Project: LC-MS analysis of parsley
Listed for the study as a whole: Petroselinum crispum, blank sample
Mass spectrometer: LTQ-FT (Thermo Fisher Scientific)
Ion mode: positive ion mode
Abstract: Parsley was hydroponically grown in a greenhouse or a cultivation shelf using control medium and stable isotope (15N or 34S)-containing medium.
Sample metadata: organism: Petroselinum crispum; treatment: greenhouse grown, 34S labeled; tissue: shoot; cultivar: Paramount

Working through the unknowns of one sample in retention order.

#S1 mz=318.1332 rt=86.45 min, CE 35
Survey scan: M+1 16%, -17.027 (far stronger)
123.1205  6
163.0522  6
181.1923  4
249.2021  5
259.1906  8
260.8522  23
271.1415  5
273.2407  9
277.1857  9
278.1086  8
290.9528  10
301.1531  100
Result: Ion formula probably C17H20NO5+. A better scan would help confirm this. Some main peaks are unassigned, so the spectrum may be mixed.

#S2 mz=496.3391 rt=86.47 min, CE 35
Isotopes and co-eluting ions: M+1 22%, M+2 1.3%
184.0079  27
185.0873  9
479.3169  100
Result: Ion formula probably C24H51NO7P+. A better scan would help confirm this.

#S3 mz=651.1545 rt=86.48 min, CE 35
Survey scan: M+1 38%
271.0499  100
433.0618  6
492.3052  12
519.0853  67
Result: Ion formula C29H31O17+; adduct and structure open. A better scan would help confirm this. Some main peaks are unassigned, so the spectrum may be mixed.

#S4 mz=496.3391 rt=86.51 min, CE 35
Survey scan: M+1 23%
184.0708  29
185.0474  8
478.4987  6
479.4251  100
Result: Ion formula probably C24H51NO7P+. Some main peaks are unassigned, so the spectrum may be mixed.

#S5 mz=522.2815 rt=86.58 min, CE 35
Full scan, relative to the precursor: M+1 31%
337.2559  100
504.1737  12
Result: Ion formula probably C24H45NO9P+. A better scan would help confirm this.

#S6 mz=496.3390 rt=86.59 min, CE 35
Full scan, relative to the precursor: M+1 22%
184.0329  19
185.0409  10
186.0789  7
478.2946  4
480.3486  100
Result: Ion formula C24H51NO7P+; adduct and structure open. A better scan would help confirm this.

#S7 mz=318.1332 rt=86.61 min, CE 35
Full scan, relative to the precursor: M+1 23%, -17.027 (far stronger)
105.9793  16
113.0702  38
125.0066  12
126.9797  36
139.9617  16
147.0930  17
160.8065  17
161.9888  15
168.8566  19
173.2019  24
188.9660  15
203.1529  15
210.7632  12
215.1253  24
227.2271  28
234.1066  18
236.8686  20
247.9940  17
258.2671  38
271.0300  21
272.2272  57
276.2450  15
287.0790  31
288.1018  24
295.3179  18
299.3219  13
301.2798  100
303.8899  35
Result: Ion formula probably C17H20NO5+. A better scan would help confirm this. Some main peaks are unassigned, so the spectrum may be mixed.

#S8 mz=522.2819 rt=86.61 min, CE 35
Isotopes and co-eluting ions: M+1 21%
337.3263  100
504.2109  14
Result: Ion formula probably C24H45NO9P+. A better scan would help confirm this. Some main peaks are unassigned, so the spectrum may be mixed.

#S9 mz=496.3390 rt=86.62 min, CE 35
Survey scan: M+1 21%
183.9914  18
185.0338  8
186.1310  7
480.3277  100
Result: Ion formula probably C24H51NO7P+. A better scan would help confirm this. Some main peaks are unassigned, so the spectrum may be mixed.

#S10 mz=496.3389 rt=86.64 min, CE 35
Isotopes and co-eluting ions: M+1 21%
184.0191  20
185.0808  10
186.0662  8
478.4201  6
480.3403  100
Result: Ion formula C24H51NO7P+; adduct and structure open. A better scan would help confirm this.

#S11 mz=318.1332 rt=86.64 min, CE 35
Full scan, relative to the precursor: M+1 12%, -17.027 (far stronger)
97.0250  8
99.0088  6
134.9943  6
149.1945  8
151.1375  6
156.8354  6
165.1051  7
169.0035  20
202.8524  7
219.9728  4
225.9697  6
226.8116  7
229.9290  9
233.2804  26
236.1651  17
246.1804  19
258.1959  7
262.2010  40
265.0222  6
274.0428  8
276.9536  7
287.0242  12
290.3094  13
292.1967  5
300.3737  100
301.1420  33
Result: Ion formula probably C17H20NO5+. A better scan would help confirm this. Some main peaks are unassigned, so the spectrum may be mixed.

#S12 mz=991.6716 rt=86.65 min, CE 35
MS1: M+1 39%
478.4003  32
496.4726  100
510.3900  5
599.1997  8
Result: A weak lead: LPC 16:0, C24H50NO7P, [2M+H]+. Another ion of the same compound would help confirm this. Estimated probability 0.59.

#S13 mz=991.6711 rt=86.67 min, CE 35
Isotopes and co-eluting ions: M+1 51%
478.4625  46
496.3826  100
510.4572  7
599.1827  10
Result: A weak lead: LPC 16:0, C24H50NO7P, [2M+H]+. Another ion of the same compound would help confirm this. Estimated probability 0.59.

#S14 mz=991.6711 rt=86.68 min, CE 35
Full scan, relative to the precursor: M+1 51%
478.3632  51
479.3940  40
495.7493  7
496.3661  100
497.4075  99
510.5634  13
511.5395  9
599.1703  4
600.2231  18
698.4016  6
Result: A weak lead: LPC 16:0, C24H50NO7P, [2M+H]+. Another ion of the same compound would help confirm this. Estimated probability 0.51.

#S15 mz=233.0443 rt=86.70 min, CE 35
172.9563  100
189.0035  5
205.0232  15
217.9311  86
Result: Reads as inorganic or metal-containing ion. Estimated probability 0.65.

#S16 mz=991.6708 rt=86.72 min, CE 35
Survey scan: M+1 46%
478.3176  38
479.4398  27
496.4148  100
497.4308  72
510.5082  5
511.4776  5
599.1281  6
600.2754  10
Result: Likely the lipid LPC 16:0 (C24H50NO7P, [2M+H]+). Another ion of the same compound would help confirm this. Estimated probability 0.72.

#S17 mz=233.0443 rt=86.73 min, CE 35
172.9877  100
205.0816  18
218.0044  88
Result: Ion formula C12H9O5+; adduct and structure open. A better scan would help confirm this. Some main peaks are unassigned, so the spectrum may be mixed.

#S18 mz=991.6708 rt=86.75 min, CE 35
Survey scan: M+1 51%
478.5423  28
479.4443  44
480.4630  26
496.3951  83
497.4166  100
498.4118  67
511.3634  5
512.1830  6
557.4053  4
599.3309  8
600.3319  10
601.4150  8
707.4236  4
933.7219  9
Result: Likely the lipid LPC 16:0 (C24H50NO7P, [2M+H]+). Another ion of the same compound would help confirm this. Estimated probability 0.72.

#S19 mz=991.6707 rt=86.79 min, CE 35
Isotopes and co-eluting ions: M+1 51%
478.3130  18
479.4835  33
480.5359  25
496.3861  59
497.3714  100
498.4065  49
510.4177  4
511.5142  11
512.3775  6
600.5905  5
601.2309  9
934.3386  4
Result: A weak lead: LPC 16:0, C24H50NO7P, [2M+H]+. Another ion of the same compound would help confirm this. Estimated probability 0.53.
